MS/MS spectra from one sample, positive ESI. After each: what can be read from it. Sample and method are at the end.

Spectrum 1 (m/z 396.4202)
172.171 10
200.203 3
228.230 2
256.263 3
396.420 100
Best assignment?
Likely formula C26H53NO ([M+H]+, ion C26H54NO+). Confidence 0.98. RT 651 s.
Assigned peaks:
  172.171 C10H22NO+
  396.420 C26H54NO+ precursor
Candidates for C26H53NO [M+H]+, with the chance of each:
  N-dodecyltetradecanamide, CCCCCCCCCCCCCC(=O)NCCCCCCCCCCCC (14%)
  N-tetradecyldodecanamide, CCCCCCCCCCCCCCNC(=O)CCCCCCCCCCC (13%)
  something else (73%)

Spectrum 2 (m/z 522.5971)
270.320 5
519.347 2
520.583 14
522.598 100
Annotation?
The ion is C36H76N+. RT 713 s.

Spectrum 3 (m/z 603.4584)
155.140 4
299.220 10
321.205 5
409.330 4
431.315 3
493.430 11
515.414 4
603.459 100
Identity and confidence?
The ion is C35H64NaO6+. Likely class: Glycerolipids. Confidence 0.98. RT 712 s.
Assigned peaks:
  299.220 C15H32NaO4+
  321.205 C17H30NaO4+
  409.330 C23H46NaO4+
  431.315 C25H44NaO4+
  603.459 C35H64NaO6+ precursor

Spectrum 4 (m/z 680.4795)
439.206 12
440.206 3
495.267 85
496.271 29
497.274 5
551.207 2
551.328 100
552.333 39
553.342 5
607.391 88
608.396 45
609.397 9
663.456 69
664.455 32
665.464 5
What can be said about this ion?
Likely Tris(2,4-di-tert-butylphenyl)phosphate, CC(C)(C)c1ccc(OP(=O)(Oc2ccc(C(C)(C)C)cc2C(C)(C)C)Oc2ccc(C(C)(C)C)cc2C(C)(C)C)c(C(C)(C)C)c1 (C42H63O4P, [M+NH4]+). Likely class: Organic phosphoric acids and derivatives. Confidence 0.80. RT 709 s.
Assigned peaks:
  495.267 C30H40O4P+
  551.328 C34H48O4P+
  607.391 C38H56O4P+ (loss of C4H11N)
  663.456 C42H64O4P+ (loss of NH3)
Candidates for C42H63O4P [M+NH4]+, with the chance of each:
  Tris(2,4-di-tert-butylphenyl)phosphate, CC(C)(C)c1ccc(OP(=O)(Oc2ccc(C(C)(C)C)cc2C(C)(C)C)Oc2ccc(C(C)(C)C)cc2C(C)(C)C)c(C(C)(C)C)c1 (80%)
  something else (20%)

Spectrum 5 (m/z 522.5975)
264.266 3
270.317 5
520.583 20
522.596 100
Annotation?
The ion is C36H76N+. RT 678 s.

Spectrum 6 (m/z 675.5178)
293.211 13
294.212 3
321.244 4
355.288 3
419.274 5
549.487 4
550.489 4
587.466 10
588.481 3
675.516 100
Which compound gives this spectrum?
Tentative composition C39H72NaO7+. Confidence 0.50. RT 700 s.
Assigned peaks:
  293.211 C18H29O3+
  321.244 C20H33O3+
  675.516 C39H72NaO7+ precursor

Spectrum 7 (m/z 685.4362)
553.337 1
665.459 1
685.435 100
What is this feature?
Tentative composition C42H63NaO4P+. This ion alone may not settle the call. RT 708 s.

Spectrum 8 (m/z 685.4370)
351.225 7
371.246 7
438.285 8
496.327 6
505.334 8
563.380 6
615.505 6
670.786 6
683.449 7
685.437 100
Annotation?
Tentative composition C42H63NaO4P+. This ion alone may not settle the call. RT 717 s.

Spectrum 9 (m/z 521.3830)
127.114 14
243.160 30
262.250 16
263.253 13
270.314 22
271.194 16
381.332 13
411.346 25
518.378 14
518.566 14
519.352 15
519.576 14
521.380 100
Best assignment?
The ion is C29H54NaO6+. A better scan would help confirm this. RT 651 s.

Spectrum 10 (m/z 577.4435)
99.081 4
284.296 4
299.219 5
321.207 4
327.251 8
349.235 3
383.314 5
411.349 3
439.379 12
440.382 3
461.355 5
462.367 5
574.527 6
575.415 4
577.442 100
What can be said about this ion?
Tentative composition C33H62NaO6+. RT 705 s.
Assigned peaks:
  99.081 C6H11O+
  299.219 C15H32NaO4+
  327.251 C17H36NaO4+
  349.235 C19H34NaO4+
  383.314 C21H44NaO4+
  439.379 C27H51O4+
  577.442 C33H62NaO6+ precursor

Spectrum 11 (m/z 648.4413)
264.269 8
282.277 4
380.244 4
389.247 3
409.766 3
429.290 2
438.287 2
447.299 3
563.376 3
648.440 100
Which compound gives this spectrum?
Tentative composition C39H63NNaO3S+. A better scan would help confirm this. RT 687 s.

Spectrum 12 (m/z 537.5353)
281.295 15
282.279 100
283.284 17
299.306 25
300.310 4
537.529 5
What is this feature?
[M+H]+ of C34H68N2O2; a weak lead is N-[2-(hexadecanoylamino)ethyl]hexadecanamide, CCCCCCCCCCCCCCCC(=O)NCCNC(=O)CCCCCCCCCCCCCCC or something close to it. Likely class: Fatty Acyls. Confidence 0.68. RT 718 s.
Assigned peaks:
  281.295 C18H37N2+
  282.279 C18H36NO+
  299.306 C18H39N2O+
Candidates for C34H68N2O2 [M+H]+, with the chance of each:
  N-[2-(hexadecanoylamino)ethyl]hexadecanamide, CCCCCCCCCCCCCCCC(=O)NCCNC(=O)CCCCCCCCCCCCCCC (68%)
  something else (32%)

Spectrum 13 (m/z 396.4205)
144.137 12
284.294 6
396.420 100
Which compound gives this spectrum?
The ion is C26H54NO+. A better scan would help confirm this. RT 653 s.

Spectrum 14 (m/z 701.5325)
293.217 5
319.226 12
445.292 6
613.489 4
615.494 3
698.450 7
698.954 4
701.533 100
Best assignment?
Tentative composition C41H74NaO7+. RT 706 s.

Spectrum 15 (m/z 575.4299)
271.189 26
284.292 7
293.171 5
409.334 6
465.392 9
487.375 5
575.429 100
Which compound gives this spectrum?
Tentative composition C33H60NaO6+. RT 680 s.
Assigned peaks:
  271.189 C13H28NaO4+
  465.392 C27H54NaO4+
  575.429 C33H60NaO6+ precursor

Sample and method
Source given for the study: food metagenome
Instrument: maXis
Extract: ethanol
Material: food and beverage
Method: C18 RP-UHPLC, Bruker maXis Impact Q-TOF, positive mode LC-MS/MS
Dataset: Global Foodomics dataset 3500
Repository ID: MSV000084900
